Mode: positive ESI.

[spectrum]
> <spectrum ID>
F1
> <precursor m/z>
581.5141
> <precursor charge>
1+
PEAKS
m/z 57.0704 (70) [C4H9+];
m/z 69.0703 (93) [C5H9+];
m/z 71.0859 (46) [C5H11+];
m/z 81.0701 (82) [C6H9+];
m/z 83.0857 (99) [C6H11+];
m/z 95.0855 (75) [C7H11+];
m/z 97.1013 (100) [C7H13+];
m/z 109.1013 (63) [C8H13+];
m/z 111.1169 (48) [C8H15+];
m/z 121.1015 (52) [C9H13+];
m/z 245.2264 (57) [C18H29+];
m/z 263.2365 (87) [C18H31O+];
m/z 265.2510 (53);
m/z 282.2784 (88)
Interpretation: Tentative composition C36H69O5+. tR 6.2 min.
Possible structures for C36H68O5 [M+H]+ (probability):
12-(12-hydroxyoctadecanoyloxy)octadec-9-enoic acid, CCCCCCC(O)CCCCCCCCCCC(=O)OC(CC=CCCCCCCCC(=O)O)CCCCCC (16%)
[(Z,12R)-12-hydroxyoctadec-9-enoyl] 12-hydroxyoctadecanoate, CCCCCCC(O)CC=CCCCCCCCC(=O)OC(=O)CCCCCCCCCCC(O)CCCCCC (7%)
not listed (77%)

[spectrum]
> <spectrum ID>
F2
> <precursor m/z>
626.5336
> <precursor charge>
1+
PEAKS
m/z 57.0704 (25) [C4H9+];
m/z 67.0546 (24) [C5H7+];
m/z 71.0860 (19) [C5H11+];
m/z 81.0701 (30) [C6H9+];
m/z 83.0858 (10) [C6H11+];
m/z 95.0855 (35) [C7H11+];
m/z 97.1013 (10) [C7H13+];
m/z 107.0855 (17) [C8H11+];
m/z 109.1013 (25) [C8H13+];
m/z 243.2109 (23) [C18H27+];
m/z 261.2204 (42) [C18H29O+];
m/z 313.2735 (100) [C19H37O3+];
m/z 314.2764 (28);
m/z 335.2565 (38) [C21H35O3+]
Interpretation: Tentative composition C37H72NO6+. tR 6.2 min.

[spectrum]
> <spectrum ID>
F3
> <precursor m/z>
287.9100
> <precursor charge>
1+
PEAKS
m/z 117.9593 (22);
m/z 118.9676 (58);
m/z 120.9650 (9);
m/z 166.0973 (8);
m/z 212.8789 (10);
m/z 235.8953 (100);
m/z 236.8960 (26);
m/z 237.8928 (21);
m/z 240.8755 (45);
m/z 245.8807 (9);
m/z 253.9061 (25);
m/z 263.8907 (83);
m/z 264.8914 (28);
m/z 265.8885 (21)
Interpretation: Reads as inorganic or metal-containing ion. tR 6.3 min.

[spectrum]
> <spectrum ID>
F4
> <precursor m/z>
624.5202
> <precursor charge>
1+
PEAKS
m/z 57.0704 (20) [C4H9+];
m/z 67.0548 (19) [C5H7+];
m/z 71.0860 (30) [C5H11+];
m/z 81.0701 (39) [C6H9+];
m/z 93.0700 (24) [C7H9+];
m/z 95.0856 (31) [C7H11+];
m/z 107.0857 (17) [C8H11+];
m/z 121.1012 (18) [C9H13+];
m/z 179.1431 (57) [C12H19O+];
m/z 277.2160 (37) [C18H29O2+];
m/z 313.2729 (100) [C19H37O3+];
m/z 314.2765 (18);
m/z 351.2540 (17) [C21H35O4+];
m/z 589.4776 (29)
Interpretation: Tentative composition C37H70NO6+. tR 6.3 min.

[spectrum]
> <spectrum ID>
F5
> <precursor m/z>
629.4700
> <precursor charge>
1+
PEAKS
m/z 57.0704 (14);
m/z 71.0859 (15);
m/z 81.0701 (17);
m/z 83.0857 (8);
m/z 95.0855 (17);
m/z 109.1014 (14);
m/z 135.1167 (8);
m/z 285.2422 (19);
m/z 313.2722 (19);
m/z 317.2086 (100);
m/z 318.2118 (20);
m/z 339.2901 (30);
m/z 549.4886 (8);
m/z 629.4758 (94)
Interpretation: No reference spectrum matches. No confident formula. By mass alone: 135.1167 C10H15+, 109.1014 C8H13+, 95.0855 C7H11+, 83.0857 C6H11+, 81.0701 C6H9+, 71.0859 C5H11+, 57.0704 C4H9+. tR 6.3 min.

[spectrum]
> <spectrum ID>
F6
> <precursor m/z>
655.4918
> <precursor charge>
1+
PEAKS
m/z 57.0338 (8) [C3H5O+];
m/z 59.0496 (27) [C3H7O+];
m/z 67.0546 (9) [C5H7+];
m/z 69.0702 (12) [C5H9+];
m/z 71.0859 (9) [C5H11+];
m/z 81.0700 (10) [C6H9+];
m/z 83.0858 (11) [C6H11+];
m/z 93.0697 (8) [C7H9+];
m/z 95.0856 (26) [C7H11+];
m/z 97.1015 (10) [C7H13+];
m/z 135.1166 (11) [C10H15+];
m/z 317.2087 (95) [C18H30NaO3+];
m/z 373.2353 (13) [C21H34NaO4+];
m/z 655.4901 (100) [C39H68NaO6+ (precursor)]
Interpretation: Tentative composition C39H68NaO6+. tR 6.3 min.

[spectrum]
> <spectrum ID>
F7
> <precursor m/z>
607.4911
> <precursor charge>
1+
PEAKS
m/z 57.0704 (4) [C4H9+];
m/z 69.0703 (2) [C5H9+];
m/z 71.0859 (4) [C5H11+];
m/z 81.0701 (3) [C6H9+];
m/z 85.1015 (3) [C6H13+];
m/z 95.0856 (5) [C7H11+];
m/z 109.1013 (3) [C8H13+];
m/z 277.2161 (3) [C18H29O2+];
m/z 285.2419 (10) [C17H33O3+];
m/z 313.2729 (4) [C19H37O3+];
m/z 323.2557 (23);
m/z 324.2584 (4);
m/z 379.2821 (4);
m/z 607.4910 (100) [C37H67O6+ (precursor)]
Interpretation: Tentative composition C37H67O6+. This scan alone may not settle the call. tR 6.3 min.

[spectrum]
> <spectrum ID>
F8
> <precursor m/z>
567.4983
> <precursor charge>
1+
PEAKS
m/z 57.0341 (31) [C3H5O+];
m/z 57.0704 (35) [C4H9+];
m/z 59.0496 (100) [C3H7O+];
m/z 67.0546 (27) [C5H7+];
m/z 69.0702 (34) [C5H9+];
m/z 71.0859 (32) [C5H11+];
m/z 81.0702 (37) [C6H9+];
m/z 83.0857 (27) [C6H11+];
m/z 95.0856 (53) [C7H11+];
m/z 109.1012 (31) [C8H13+];
m/z 284.2944 (25);
m/z 285.2420 (76) [C17H33O3+];
m/z 339.2896 (54) [C21H39O3+];
m/z 550.5580 (27)
Interpretation: C35H67O5+; most likely C35H66O5 as [M+H]+. No structure assigned. tR 6.3 min.

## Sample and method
Source: Homo sapiens
Mass spectrometer: Q Exactive
Study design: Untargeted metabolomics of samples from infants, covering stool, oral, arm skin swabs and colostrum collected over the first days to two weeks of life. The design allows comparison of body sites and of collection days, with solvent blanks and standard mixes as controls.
Material: feces
Extract: ethanol-water (9:1)
Method: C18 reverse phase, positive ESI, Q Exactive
Time: day 14
MassIVE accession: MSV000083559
